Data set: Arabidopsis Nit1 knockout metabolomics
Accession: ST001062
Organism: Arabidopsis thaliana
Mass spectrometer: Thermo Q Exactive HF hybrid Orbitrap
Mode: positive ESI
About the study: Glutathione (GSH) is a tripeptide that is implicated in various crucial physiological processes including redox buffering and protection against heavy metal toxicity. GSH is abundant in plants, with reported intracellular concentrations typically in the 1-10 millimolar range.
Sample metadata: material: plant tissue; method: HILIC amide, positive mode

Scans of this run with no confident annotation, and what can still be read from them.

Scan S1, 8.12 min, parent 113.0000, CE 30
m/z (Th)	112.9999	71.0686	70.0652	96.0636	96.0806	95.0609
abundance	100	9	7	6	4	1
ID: Formula: undetermined. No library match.

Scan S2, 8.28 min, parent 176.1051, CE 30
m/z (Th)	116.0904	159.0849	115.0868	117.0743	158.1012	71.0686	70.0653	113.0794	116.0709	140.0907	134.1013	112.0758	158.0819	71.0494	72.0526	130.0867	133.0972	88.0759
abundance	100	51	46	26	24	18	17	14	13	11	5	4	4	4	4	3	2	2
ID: Small ions: 116.0709 C5H10NO2+, 115.0868 C5H11N2O+, 70.0653 C4H8N+. Commonly read as 70.0653 (proline immonium), though other structures fit. Formula: undetermined. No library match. The spectrum may be mixed.

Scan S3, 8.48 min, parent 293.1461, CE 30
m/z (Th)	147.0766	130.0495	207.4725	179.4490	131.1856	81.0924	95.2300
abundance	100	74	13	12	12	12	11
assignment	C5H11N2O3+	C5H8NO3+	-	-	-	-	-
ID: The ion is C10H21N4O6+.

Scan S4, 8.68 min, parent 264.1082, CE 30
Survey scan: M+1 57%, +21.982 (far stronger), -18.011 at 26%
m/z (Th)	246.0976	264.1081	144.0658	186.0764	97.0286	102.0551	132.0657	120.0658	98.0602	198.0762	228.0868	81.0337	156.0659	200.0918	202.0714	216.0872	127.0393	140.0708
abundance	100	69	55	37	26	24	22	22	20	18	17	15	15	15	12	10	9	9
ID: Mass differences fit H2O to 246.0976, 2 H2O to 228.0868, C5H8O4 to 132.0657, C6H10O5 to 102.0551. Small ions: 156.0659 C7H10NO3+, 144.0658 C6H10NO3+, 140.0708 C7H10NO2+, 132.0657 C5H10NO3+, 127.0393 C6H7O3+, 120.0658 C4H10NO3+, 102.0551 C4H8NO2+, 98.0602 C5H8NO+, 97.0286 C5H5O2+, 81.0337 C5H5O+. Formula: undetermined. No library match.

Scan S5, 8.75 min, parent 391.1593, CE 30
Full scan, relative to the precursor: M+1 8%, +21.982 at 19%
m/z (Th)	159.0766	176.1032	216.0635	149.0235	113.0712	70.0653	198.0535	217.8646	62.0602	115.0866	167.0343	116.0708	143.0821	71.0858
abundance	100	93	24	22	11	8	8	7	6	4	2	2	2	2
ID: Small ions: 159.0766 C6H11N2O3+, 113.0712 C5H9N2O+, 70.0653 C4H8N+, 62.0602 C2H8NO+. Formula: undetermined. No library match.

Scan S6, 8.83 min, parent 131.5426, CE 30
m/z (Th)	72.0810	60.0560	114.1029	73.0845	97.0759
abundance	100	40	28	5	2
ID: Formula: undetermined. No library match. The spectrum may be mixed.

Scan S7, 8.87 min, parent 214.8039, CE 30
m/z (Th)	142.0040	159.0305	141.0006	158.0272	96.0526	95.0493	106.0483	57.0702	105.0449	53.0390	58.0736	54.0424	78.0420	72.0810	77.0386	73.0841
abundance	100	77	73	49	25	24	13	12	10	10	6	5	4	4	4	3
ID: Formula: undetermined. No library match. The spectrum may be mixed.

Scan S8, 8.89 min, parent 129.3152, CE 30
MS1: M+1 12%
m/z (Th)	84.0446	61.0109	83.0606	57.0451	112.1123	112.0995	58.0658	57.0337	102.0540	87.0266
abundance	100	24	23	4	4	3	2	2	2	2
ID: Formula: undetermined. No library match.
